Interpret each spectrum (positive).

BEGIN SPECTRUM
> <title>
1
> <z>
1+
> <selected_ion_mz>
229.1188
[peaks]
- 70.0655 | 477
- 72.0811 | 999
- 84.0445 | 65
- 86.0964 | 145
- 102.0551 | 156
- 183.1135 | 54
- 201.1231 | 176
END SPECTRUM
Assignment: Ion formula probably C10H17N2O4+. Class: Carboxylic acids and derivatives. Confidence 0.85. It comes off at 2.4 min.
Assigned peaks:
201.1231 C9H17N2O3+ (loss of CO)
183.1135 C9H15N2O2+ (loss of CH2O2)
102.0551 C4H8NO2+
86.0964 C5H12N+
84.0445 C4H6NO+
72.0811 C4H10N+
70.0655 C4H8N+

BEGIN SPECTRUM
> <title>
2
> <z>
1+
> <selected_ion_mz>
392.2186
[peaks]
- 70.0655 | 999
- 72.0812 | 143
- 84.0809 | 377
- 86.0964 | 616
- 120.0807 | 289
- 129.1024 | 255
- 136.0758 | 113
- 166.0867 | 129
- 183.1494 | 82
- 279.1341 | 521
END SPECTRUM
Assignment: Ion C20H30N3O5+, likely [M+H]+ of C20H29N3O5; structure open. Confidence 0.80. It comes off at 2.4 min.
Assigned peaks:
279.1341 C14H19N2O4+
183.1494 C10H19N2O+
166.0867 C9H12NO2+
136.0758 C8H10NO+
129.1024 C6H13N2O+
120.0807 C8H10N+
86.0964 C5H12N+
84.0809 C5H10N+
72.0812 C4H10N+
70.0655 C4H8N+

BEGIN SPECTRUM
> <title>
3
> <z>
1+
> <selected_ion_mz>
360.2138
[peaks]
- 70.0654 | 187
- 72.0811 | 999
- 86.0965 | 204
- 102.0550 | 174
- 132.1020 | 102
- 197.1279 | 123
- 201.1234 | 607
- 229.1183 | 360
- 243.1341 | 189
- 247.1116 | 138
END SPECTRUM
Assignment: Ion C16H30N3O6+, likely [M+H]+ of C16H29N3O6; structure open. Confidence 0.97. It comes off at 2.4 min.
Assigned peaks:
243.1341 C11H19N2O4+
229.1183 C10H17N2O4+
201.1234 C9H17N2O3+
197.1279 C10H17N2O2+
132.1020 C6H14NO2+
102.0550 C4H8NO2+
86.0965 C5H12N+
72.0811 C4H10N+
70.0654 C4H8N+
Ranked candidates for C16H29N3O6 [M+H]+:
Val-Glu-Ile, CCC(C)C(NC(=O)C(CCC(=O)O)NC(=O)C(N)C(C)C)C(=O)O, p=0.07
Glu-Val-Ile, CCC(C)C(NC(=O)C(NC(=O)C(N)CCC(=O)O)C(C)C)C(=O)O, p=0.03
something else, p=0.90

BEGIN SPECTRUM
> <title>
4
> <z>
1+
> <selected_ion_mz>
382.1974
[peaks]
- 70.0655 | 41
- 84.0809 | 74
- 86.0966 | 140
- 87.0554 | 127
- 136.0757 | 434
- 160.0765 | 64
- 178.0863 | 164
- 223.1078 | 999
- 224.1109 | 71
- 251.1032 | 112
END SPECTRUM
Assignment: [M+H]+ of C18H27N3O6; a weak lead is Ser-Tyr-Ile, CCC(C)C(NC(=O)C(Cc1ccc(O)cc1)NC(=O)C(N)CO)C(=O)O or something close to it. Class: Polypeptides. Confidence 0.52. It comes off at 2.4 min.
Assigned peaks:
251.1032 C12H15N2O4+
223.1078 C11H15N2O3+
178.0863 C10H12NO2+
160.0765 C10H10NO+
136.0757 C8H10NO+
87.0554 C3H7N2O+
86.0966 C5H12N+
84.0809 C5H10N+
70.0655 C4H8N+
Ranked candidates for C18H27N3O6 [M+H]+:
Ser-Tyr-Ile, CCC(C)C(NC(=O)C(Cc1ccc(O)cc1)NC(=O)C(N)CO)C(=O)O, p=0.18
Ser-Tyr-Leu, CC(C)CC(NC(=O)C(Cc1ccc(O)cc1)NC(=O)C(N)CO)C(=O)O, p=0.13
something else, p=0.69

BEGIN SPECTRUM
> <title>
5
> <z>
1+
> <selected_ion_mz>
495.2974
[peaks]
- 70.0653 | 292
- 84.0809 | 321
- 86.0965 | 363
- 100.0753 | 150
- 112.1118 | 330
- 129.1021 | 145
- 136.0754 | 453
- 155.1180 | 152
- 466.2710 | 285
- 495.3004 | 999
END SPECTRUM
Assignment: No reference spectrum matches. No formula scored well. Fragments with one fitting formula: 155.1180 C8H15N2O+, 129.1021 C6H13N2O+, 112.1118 C7H14N+, 86.0965 C5H12N+, 84.0809 C5H10N+, 70.0653 C4H8N+. Often a marker: 86.0965 (leucine or isoleucine immonium), 84.0809 (lysine or pipecolate immonium), 70.0653 (proline immonium); isomers are possible. It comes off at 2.5 min.

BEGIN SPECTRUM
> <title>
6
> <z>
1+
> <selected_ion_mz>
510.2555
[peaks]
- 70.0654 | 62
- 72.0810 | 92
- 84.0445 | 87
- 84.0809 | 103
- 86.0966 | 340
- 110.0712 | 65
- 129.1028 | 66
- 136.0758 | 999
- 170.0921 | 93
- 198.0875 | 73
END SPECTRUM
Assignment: Ion formula probably C21H37N5NaO8+. Another ion of the same compound would help confirm this. Confidence 0.57. It comes off at 2.5 min.
Assigned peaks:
198.0875 C8H12N3O3+
170.0921 C7H12N3O2+
136.0758 C8H10NO+
129.1028 C6H13N2O+
110.0712 C5H8N3+
86.0966 C5H12N+
84.0809 C5H10N+
84.0445 C4H6NO+
72.0810 C4H10N+
70.0654 C4H8N+

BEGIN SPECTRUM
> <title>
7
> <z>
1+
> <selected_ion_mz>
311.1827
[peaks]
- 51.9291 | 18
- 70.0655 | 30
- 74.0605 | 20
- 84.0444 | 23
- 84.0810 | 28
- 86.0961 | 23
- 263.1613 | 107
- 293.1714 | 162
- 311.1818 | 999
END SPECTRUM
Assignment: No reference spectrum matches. No formula scored well. Mass differences fit H2O to 293.1714. Fragments with one fitting formula: 86.0961 C5H12N+, 84.0810 C5H10N+, 84.0444 C4H6NO+, 74.0605 C3H8NO+, 70.0655 C4H8N+. Often a marker: 84.0810 (lysine or pipecolate immonium), 70.0655 (proline immonium); isomers are possible. It comes off at 2.6 min.

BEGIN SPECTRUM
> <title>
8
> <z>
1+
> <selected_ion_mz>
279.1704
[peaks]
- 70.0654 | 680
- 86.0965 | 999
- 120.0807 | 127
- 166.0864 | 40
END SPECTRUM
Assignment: [M+H]+ of C15H22N2O3; a weak lead is H-Leu-Phe-OH, CC(C)CC(N)C(=O)NC(Cc1ccccc1)C(=O)O or something close to it. Class: Carboxylic acids and derivatives. Confidence 0.70. It comes off at 2.6 min.
Assigned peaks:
166.0864 C9H12NO2+
120.0807 C8H10N+
86.0965 C5H12N+
70.0654 C4H8N+
Ranked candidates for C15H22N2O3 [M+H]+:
H-Leu-Phe-OH, CC(C)CC(N)C(=O)NC(Cc1ccccc1)C(=O)O, p=0.49
H-Ile-Phe, CCC(C)C(N)C(=O)NC(Cc1ccccc1)C(=O)O, p=0.06
something else, p=0.45

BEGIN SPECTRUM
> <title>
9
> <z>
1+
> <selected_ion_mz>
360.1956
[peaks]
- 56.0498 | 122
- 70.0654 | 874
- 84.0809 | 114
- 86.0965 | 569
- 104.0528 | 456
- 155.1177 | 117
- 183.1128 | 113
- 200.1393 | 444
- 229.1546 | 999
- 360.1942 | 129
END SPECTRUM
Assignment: Ion C16H30N3O4S+, likely [M+H]+ of C16H29N3O4S; structure open. Confidence 0.85. It comes off at 2.6 min.
Assigned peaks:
360.1942 precursor
229.1546 C11H21N2O3+
200.1393 C9H18N3O2+
183.1128 C9H15N2O2+
155.1177 C8H15N2O+
104.0528 C4H10NS+
86.0965 C5H12N+
84.0809 C5H10N+
70.0654 C4H8N+
56.0498 C3H6N+
Ranked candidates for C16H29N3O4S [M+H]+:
Met-Pro-Leu, CSCCC(N)C(=O)N1CCCC1C(=O)NC(CC(C)C)C(=O)O, p=0.20
Met-Pro-Ile, CCC(C)C(NC(=O)C1CCCN1C(=O)C(N)CCSC)C(=O)O, p=0.17
something else, p=0.63

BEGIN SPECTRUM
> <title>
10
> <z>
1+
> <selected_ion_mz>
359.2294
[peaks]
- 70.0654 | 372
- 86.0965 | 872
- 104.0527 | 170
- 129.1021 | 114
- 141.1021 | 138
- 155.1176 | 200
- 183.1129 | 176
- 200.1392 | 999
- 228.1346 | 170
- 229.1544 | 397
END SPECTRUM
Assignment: [M+H]+ of C16H30N4O5; a weak lead is Asn-Ile-Leu, CCC(C)C(NC(=O)C(N)CC(N)=O)C(=O)NC(CC(C)C)C(=O)O or something close to it. Class: Polypeptides. Confidence 0.51. It comes off at 2.6 min.
Assigned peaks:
229.1544 C11H21N2O3+
228.1346 C10H18N3O3+
200.1392 C9H18N3O2+
183.1129 C9H15N2O2+
155.1176 C8H15N2O+
141.1021 C7H13N2O+
129.1021 C6H13N2O+
86.0965 C5H12N+
70.0654 C4H8N+

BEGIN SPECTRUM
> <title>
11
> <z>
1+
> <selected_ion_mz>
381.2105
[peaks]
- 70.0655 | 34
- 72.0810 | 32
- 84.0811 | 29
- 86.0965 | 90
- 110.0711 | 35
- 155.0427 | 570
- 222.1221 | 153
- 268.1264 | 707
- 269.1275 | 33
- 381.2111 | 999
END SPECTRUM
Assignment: Ion C16H30N4NaO5+, likely [M+Na]+ of C16H30N4O5; structure open. Confidence 0.71. It comes off at 2.6 min.
Assigned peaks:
381.2111 precursor
268.1264 C10H19N3NaO4+
222.1221 C9H17N3NaO2+
155.0427 C4H8N2NaO3+
110.0711 C5H8N3+
86.0965 C5H12N+
84.0811 C5H10N+
72.0810 C4H10N+
70.0655 C4H8N+

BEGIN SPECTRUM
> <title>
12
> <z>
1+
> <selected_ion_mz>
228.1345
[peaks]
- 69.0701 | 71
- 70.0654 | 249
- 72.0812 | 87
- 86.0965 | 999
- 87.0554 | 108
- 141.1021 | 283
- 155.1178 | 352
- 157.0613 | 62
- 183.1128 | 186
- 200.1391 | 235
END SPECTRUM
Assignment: Ion formula probably C10H18N3O3+. Another ion of the same compound would help confirm this. Confidence 0.88. It comes off at 2.6 min.
Assigned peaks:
200.1391 C9H18N3O2+ (loss of CO)
183.1128 C9H15N2O2+ (loss of CH3NO)
157.0613 C6H9N2O3+ (loss of C4H9N)
155.1178 C8H15N2O+ (loss of C2H3NO2)
141.1021 C7H13N2O+ (loss of C3H5NO2)
87.0554 C3H7N2O+
86.0965 C5H12N+
72.0812 C4H10N+
70.0654 C4H8N+
69.0701 C5H9+

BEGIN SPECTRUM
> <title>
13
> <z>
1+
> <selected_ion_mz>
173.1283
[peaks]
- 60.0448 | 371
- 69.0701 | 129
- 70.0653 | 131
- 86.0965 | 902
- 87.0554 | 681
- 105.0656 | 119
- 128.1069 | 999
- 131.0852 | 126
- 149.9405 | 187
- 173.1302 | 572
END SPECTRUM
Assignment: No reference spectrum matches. Tentative formulas, best first: C8H17N2O2+, score 0.53. If right, neutral C8H16N2O2, [M+H]+. Assuming C8H17N2O2+: fragment formulas: 128.1069 C7H14NO+, 105.0656 C3H9N2O2+, 87.0554 C3H7N2O+, 86.0965 C5H12N+, 70.0653 C4H8N+, 69.0701 C5H9+, 60.0448 C2H6NO+. Mass differences fit CH3NO to 128.1069, C5H8 to 105.0656. It comes off at 2.6 min.

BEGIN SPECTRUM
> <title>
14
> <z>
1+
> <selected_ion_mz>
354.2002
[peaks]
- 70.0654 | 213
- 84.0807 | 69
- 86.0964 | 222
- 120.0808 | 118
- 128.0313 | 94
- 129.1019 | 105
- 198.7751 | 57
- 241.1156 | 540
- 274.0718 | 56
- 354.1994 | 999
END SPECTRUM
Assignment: Ion C15H29N3NaO5+, likely [M+Na]+ of C15H29N3O5; structure open. Confidence 0.90. It comes off at 2.7 min.
Assigned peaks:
354.1994 precursor
241.1156 C9H18N2NaO4+
129.1019 C6H13N2O+
128.0313 C3H7NNaO3+
120.0808 C8H10N+
86.0964 C5H12N+
84.0807 C5H10N+
70.0654 C4H8N+

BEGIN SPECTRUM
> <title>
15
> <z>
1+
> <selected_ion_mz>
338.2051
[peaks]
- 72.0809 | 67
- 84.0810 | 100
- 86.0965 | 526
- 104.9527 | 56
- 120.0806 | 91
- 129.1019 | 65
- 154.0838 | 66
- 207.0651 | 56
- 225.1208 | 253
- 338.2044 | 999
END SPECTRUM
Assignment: Ion C15H29N3NaO4+, likely [M+Na]+ of C15H29N3O4; structure open. Confidence 0.82. It comes off at 2.7 min.
Assigned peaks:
338.2044 precursor
225.1208 C9H18N2NaO3+
154.0838 C6H13NNaO2+
129.1019 C6H13N2O+
120.0806 C8H10N+
86.0965 C5H12N+
84.0810 C5H10N+
72.0809 C4H10N+

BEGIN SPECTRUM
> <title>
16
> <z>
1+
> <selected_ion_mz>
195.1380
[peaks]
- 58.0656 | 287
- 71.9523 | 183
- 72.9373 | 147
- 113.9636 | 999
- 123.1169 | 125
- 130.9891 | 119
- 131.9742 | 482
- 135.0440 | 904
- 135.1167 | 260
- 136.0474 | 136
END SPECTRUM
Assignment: Ion C12H19O2+, likely [M+H]+ of C12H18O2; structure open. Much of the strong signal is not assigned to this ion. It comes off at 2.7 min.

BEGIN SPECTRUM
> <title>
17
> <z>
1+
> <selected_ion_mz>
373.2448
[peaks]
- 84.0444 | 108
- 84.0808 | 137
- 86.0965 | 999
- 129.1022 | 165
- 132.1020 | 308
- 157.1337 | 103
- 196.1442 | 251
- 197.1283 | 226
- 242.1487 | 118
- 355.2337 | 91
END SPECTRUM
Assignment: [M+H]+ of C17H32N4O5; a weak lead is Gln-Leu-Ile, CCC(C)C(NC(=O)C(CC(C)C)NC(=O)C(N)CCC(N)=O)C(=O)O or something close to it. Class: Carboxylic acids and derivatives. Confidence 0.51. It comes off at 2.7 min.
Assigned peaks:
355.2337 C17H31N4O4+ (loss of H2O)
197.1283 C10H17N2O2+
196.1442 C10H18N3O+
157.1337 C8H17N2O+
132.1020 C6H14NO2+
129.1022 C6H13N2O+
86.0965 C5H12N+
84.0808 C5H10N+
84.0444 C4H6NO+

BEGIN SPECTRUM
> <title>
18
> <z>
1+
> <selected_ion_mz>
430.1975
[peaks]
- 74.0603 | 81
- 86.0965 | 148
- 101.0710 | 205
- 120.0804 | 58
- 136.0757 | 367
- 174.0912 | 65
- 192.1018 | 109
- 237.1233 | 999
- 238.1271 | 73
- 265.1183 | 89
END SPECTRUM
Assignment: [M+H]+ of C22H27N3O6; probably Thr-Tyr-Phe, CC(O)C(N)C(=O)NC(Cc1ccc(O)cc1)C(=O)NC(Cc1ccccc1)C(=O)O or a near isomer. Confidence 0.74. It comes off at 2.7 min.
Assigned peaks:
265.1183 C13H17N2O4+
237.1233 C12H17N2O3+
192.1018 C11H14NO2+
174.0912 C11H12NO+
136.0757 C8H10NO+
120.0804 C8H10N+
101.0710 C4H9N2O+
86.0965 C5H12N+
74.0603 C3H8NO+
Ranked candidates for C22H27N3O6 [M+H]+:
Thr-Tyr-Phe, CC(O)C(N)C(=O)NC(Cc1ccc(O)cc1)C(=O)NC(Cc1ccccc1)C(=O)O, p=0.74
something else, p=0.26

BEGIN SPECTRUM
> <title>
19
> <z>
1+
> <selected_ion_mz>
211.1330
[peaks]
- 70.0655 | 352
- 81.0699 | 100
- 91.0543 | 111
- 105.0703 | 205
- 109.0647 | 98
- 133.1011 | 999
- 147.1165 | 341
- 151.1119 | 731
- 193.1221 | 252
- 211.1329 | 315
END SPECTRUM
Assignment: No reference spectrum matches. No formula scored well. Mass differences fit H2O to 193.1221, C2H4O2 to 151.1119, CH2O2 + H2O to 147.1165. Fragments with one fitting formula: 151.1119 C10H15O+, 147.1165 C11H15+, 133.1011 C10H13+, 109.0647 C7H9O+, 105.0703 C8H9+, 91.0543 C7H7+, 81.0699 C6H9+. It comes off at 2.7 min.

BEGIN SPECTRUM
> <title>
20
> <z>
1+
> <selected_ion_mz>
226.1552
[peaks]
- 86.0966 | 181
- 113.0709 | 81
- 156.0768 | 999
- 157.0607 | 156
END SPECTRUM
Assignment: Ion formula probably C11H20N3O2+. The call may need more than this one scan. Confidence 0.64. It comes off at 2.7 min.
Assigned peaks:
156.0768 C6H10N3O2+ (loss of C5H10)
113.0709 C5H9N2O+
86.0966 C5H12N+
Ranked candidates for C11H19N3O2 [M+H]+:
CCCC(C)C1(CC)C(=N)NC(O)=NC1=O, p=0.20
something else, p=0.80

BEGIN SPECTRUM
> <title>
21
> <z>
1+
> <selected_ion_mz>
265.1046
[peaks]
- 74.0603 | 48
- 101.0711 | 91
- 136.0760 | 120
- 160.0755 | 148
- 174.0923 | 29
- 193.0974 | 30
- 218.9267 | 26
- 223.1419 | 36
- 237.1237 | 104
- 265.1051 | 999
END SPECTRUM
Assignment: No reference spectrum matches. No formula scored well. Fragments with one fitting formula: 136.0760 C8H10NO+, 101.0711 C4H9N2O+, 74.0603 C3H8NO+. Often a marker: 136.0760 (tyrosine immonium); isomers are possible. It comes off at 2.7 min.

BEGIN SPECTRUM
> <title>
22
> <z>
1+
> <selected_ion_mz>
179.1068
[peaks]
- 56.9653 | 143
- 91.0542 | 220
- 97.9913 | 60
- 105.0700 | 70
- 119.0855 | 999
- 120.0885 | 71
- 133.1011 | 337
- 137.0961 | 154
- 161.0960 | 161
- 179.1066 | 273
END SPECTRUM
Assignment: Ion C11H15O2+, likely [M+H]+ of C11H14O2; structure open. Confidence 0.78. It comes off at 2.7 min.
Assigned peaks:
179.1066 precursor
161.0960 C11H13O+ (loss of H2O)
137.0961 C9H13O+ (loss of C2H2O)
133.1011 C10H13+ (loss of CH2O2)
119.0855 C9H11+ (loss of C2H4O2)
105.0700 C8H9+ (loss of C3H6O2)
91.0542 C7H7+ (loss of C4H8O2)

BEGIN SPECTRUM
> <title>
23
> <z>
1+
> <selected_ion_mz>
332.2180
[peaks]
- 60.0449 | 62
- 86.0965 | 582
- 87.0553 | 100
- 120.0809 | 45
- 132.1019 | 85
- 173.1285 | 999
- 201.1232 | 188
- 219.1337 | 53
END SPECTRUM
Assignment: [M+H]+ of C15H29N3O5; a weak lead is Ser-Ile-Leu, CCC(C)C(NC(=O)C(N)CO)C(=O)NC(CC(C)C)C(=O)O or something close to it. Class: Carboxylic acids and derivatives. Confidence 0.51. It comes off at 2.7 min.
Assigned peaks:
219.1337 C9H19N2O4+
201.1232 C9H17N2O3+
173.1285 C8H17N2O2+
132.1019 C6H14NO2+
120.0809 C8H10N+
87.0553 C3H7N2O+
86.0965 C5H12N+
60.0449 C2H6NO+
Ranked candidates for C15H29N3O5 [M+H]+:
Ser-Ile-Ile, CCC(C)C(NC(=O)C(NC(=O)C(N)CO)C(C)CC)C(=O)O, p=0.16
Ser-Ile-Leu, CCC(C)C(NC(=O)C(N)CO)C(=O)NC(CC(C)C)C(=O)O, p=0.10
Ser-Leu-Leu, CC(C)CC(NC(=O)C(CC(C)C)NC(=O)C(N)CO)C(=O)O, p=0.04
Ser-Leu-Ile, CCC(C)C(NC(=O)C(CC(C)C)NC(=O)C(N)CO)C(=O)O, p=0.04
something else, p=0.66

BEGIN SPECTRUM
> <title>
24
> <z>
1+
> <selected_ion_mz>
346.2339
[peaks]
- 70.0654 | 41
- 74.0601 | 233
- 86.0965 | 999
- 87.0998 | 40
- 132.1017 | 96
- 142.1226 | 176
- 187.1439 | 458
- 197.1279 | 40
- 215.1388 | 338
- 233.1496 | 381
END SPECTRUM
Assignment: [M+H]+ of C16H31N3O5; a weak lead is Thr-Leu-Ile, CCC(C)C(NC(=O)C(CC(C)C)NC(=O)C(N)C(C)O)C(=O)O or something close to it. Class: Polypeptides. Confidence 0.52. It comes off at 2.8 min.
Assigned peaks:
233.1496 C10H21N2O4+
215.1388 C10H19N2O3+
187.1439 C9H19N2O2+
142.1226 C8H16NO+
132.1017 C6H14NO2+
86.0965 C5H12N+
74.0601 C3H8NO+
70.0654 C4H8N+
Ranked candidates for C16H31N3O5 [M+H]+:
Thr-Ile-Ile, CCC(C)C(NC(=O)C(NC(=O)C(N)C(C)O)C(C)CC)C(=O)O, p=0.13
Thr-Ile-Leu, CCC(C)C(NC(=O)C(N)C(C)O)C(=O)NC(CC(C)C)C(=O)O, p=0.07
Thr-Leu-Ile, CCC(C)C(NC(=O)C(CC(C)C)NC(=O)C(N)C(C)O)C(=O)O, p=0.05
something else, p=0.75

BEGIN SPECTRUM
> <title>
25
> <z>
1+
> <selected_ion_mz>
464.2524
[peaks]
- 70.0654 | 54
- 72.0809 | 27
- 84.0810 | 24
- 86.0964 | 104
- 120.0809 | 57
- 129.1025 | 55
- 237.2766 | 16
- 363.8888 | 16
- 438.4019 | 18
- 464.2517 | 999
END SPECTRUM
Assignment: Ion C25H35N3NaO4+, likely [M+Na]+ of C25H35N3O4; structure open. Class: Phenols. Another ion of the same compound would help confirm this. Confidence 0.89. It comes off at 2.8 min.
Assigned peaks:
464.2517 precursor
129.1025 C6H13N2O+
120.0809 C8H10N+
86.0964 C5H12N+
84.0810 C5H10N+
72.0809 C4H10N+
70.0654 C4H8N+

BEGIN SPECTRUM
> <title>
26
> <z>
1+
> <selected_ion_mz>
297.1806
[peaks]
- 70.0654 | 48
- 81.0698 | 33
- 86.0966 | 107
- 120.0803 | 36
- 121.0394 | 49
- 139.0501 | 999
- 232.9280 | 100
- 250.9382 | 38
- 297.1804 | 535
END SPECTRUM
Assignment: Ion formula probably C15H25N2O4+. Another ion of the same compound would help confirm this. Confidence 0.58. It comes off at 2.8 min.
Assigned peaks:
297.1804 precursor
139.0501 C6H7N2O2+
121.0394 C6H5N2O+
86.0966 C5H12N+
70.0654 C4H8N+

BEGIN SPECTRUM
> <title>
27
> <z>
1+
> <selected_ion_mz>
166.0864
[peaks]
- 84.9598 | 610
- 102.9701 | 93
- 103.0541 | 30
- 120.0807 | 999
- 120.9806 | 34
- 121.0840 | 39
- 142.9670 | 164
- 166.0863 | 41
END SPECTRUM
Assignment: [M+H]+ of C9H11NO2; best candidate, uncertain: Phenylalanine, NC(Cc1ccccc1)C(=O)O. Confidence 0.63. It comes off at 2.8 min.
Assigned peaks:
166.0863 precursor
120.0807 C8H10N+ (loss of CH2O2)
Ranked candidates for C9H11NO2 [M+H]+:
Phenylalanine, NC(Cc1ccccc1)C(=O)O, p=0.63
something else, p=0.37

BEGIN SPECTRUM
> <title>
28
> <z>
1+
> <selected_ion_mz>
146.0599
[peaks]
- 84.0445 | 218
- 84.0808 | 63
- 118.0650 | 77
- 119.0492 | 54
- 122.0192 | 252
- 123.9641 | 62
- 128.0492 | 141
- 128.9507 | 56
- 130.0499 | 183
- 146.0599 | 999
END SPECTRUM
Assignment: Composition C9H8NO+; not identified further. It comes off at 2.9 min.

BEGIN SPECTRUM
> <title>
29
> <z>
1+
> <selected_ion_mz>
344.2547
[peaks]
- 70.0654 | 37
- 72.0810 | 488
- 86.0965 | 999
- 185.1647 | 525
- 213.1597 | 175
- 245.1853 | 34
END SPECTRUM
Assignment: [M+H]+ of C17H33N3O4; a weak lead is Val-Leu-Ile, CCC(C)C(NC(=O)C(CC(C)C)NC(=O)C(N)C(C)C)C(=O)O or something close to it. Class: Polypeptides. Confidence 0.52. It comes off at 2.9 min.
Assigned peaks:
213.1597 C11H21N2O2+
185.1647 C10H21N2O+
86.0965 C5H12N+
72.0810 C4H10N+
Ranked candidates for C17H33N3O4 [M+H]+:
Val-Ile-Ile, CCC(C)C(NC(=O)C(NC(=O)C(N)C(C)C)C(C)CC)C(=O)O, p=0.06
Val-Ile-Leu, CCC(C)C(NC(=O)C(N)C(C)C)C(=O)NC(CC(C)C)C(=O)O, p=0.04
Val-Leu-Ile, CCC(C)C(NC(=O)C(CC(C)C)NC(=O)C(N)C(C)C)C(=O)O, p=0.03
something else, p=0.87

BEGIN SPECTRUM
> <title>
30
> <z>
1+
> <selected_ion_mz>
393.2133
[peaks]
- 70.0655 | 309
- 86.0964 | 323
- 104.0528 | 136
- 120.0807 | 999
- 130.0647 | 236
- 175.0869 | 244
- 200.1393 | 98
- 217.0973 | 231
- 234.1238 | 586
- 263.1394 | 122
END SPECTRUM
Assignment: [M+H]+ of C19H28N4O5; a weak lead is Asn-Phe-Leu, CC(C)CC(NC(=O)C(Cc1ccccc1)NC(=O)C(N)CC(N)=O)C(=O)O or something close to it. Class: Polypeptides. Confidence 0.52. It comes off at 2.9 min.
Assigned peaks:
263.1394 C14H19N2O3+
234.1238 C12H16N3O2+
217.0973 C12H13N2O2+
200.1393 C9H18N3O2+
175.0869 C10H11N2O+
130.0647 C9H8N+
120.0807 C8H10N+
86.0964 C5H12N+
70.0655 C4H8N+
Ranked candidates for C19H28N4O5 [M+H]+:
Asn-Phe-Leu, CC(C)CC(NC(=O)C(Cc1ccccc1)NC(=O)C(N)CC(N)=O)C(=O)O, p=0.32
Asn-Phe-Ile, CCC(C)C(NC(=O)C(Cc1ccccc1)NC(=O)C(N)CC(N)=O)C(=O)O, p=0.09
something else, p=0.59

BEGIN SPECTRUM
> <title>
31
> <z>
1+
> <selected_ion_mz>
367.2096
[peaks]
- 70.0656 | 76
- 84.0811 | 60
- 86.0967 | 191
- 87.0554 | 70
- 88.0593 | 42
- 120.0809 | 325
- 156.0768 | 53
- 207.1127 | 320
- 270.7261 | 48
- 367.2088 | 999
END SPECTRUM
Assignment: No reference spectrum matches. No formula scored well. Fragments with one fitting formula: 156.0768 C6H10N3O2+, 120.0809 C8H10N+, 87.0554 C3H7N2O+, 86.0967 C5H12N+, 84.0811 C5H10N+, 70.0656 C4H8N+. Often a marker: 120.0809 (phenylalanine immonium), 86.0967 (leucine or isoleucine immonium), 84.0811 (lysine or pipecolate immonium); isomers are possible. It comes off at 3.0 min.

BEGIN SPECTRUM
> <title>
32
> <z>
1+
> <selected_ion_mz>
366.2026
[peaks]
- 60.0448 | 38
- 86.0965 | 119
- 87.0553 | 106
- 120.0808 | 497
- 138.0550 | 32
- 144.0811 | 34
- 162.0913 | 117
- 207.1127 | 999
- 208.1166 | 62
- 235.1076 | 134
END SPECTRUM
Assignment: Ion C18H28N3O5+, likely [M+H]+ of C18H27N3O5; structure open. Class: Polypeptides. Confidence 1.00. It comes off at 3.0 min.
Assigned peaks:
235.1076 C12H15N2O3+
207.1127 C11H15N2O2+
162.0913 C10H12NO+
120.0808 C8H10N+
87.0553 C3H7N2O+
86.0965 C5H12N+
Ranked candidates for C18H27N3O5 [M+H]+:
Ser-Phe-Leu, CC(C)CC(NC(=O)C(Cc1ccccc1)NC(=O)C(N)CO)C(=O)O, p=0.20
Ser-Phe-Ile, CCC(C)C(NC(=O)C(Cc1ccccc1)NC(=O)C(N)CO)C(=O)O, p=0.14
something else, p=0.66

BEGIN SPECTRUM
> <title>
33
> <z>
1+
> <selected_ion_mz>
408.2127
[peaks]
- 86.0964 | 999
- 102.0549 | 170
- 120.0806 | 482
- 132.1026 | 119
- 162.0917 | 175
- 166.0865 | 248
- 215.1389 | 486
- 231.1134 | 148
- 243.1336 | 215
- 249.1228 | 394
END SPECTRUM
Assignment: [M+H]+ of C20H29N3O6; a weak lead is Glu-Ile-Phe, CCC(C)C(NC(=O)C(N)CCC(=O)O)C(=O)NC(Cc1ccccc1)C(=O)O or something close to it. Class: Polypeptides. Confidence 0.52. It comes off at 3.0 min.
Assigned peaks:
249.1228 C13H17N2O3+
243.1336 C11H19N2O4+
231.1134 C13H15N2O2+
215.1389 C10H19N2O3+
166.0865 C9H12NO2+
162.0917 C10H12NO+
132.1026 C6H14NO2+
120.0806 C8H10N+
102.0549 C4H8NO2+
86.0964 C5H12N+
Ranked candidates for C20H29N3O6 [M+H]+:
Glu-Phe-Ile, CCC(C)C(NC(=O)C(Cc1ccccc1)NC(=O)C(N)CCC(=O)O)C(=O)O, p=0.10
Glu-Ile-Phe, CCC(C)C(NC(=O)C(N)CCC(=O)O)C(=O)NC(Cc1ccccc1)C(=O)O, p=0.07
something else, p=0.83

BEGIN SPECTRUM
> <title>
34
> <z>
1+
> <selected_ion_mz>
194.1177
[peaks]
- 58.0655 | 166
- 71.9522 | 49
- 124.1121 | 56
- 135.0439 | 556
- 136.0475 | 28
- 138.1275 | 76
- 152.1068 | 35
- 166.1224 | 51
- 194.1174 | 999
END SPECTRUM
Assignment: [M]+ of C11H16NO2; best candidate, uncertain: (4-carboxyphenyl)methyl-trimethylazanium, C[N+](C)(C)Cc1ccc(C(=O)O)cc1. Confidence 0.55. It comes off at 3.0 min.
Assigned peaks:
194.1174 precursor
166.1224 C10H16NO+ (loss of CO)
152.1068 C9H14NO+ (loss of C2H2O)
138.1275 C9H16N+ (loss of C2O2)
135.0439 C8H7O2+ (loss of C3H9N)
124.1121 C8H14N+ (loss of C3H2O2)
58.0655 C3H8N+
Ranked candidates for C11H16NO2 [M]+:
(4-carboxyphenyl)methyl-trimethylazanium, C[N+](C)(C)Cc1ccc(C(=O)O)cc1, p=0.55
(3-carboxyphenyl)methyl-trimethylazanium, C[N+](C)(C)Cc1cccc(C(=O)O)c1, p=0.06
something else, p=0.39

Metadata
Organism: Rattus norvegicus
Instrument: Q Exactive
Sample metadata: material: cecum; extract: 50% MeOH; method: C18 reverse phase, positive mode, Q Exactive; setting: site NY
Study: CMI - SEED - Cecum Metabolomics
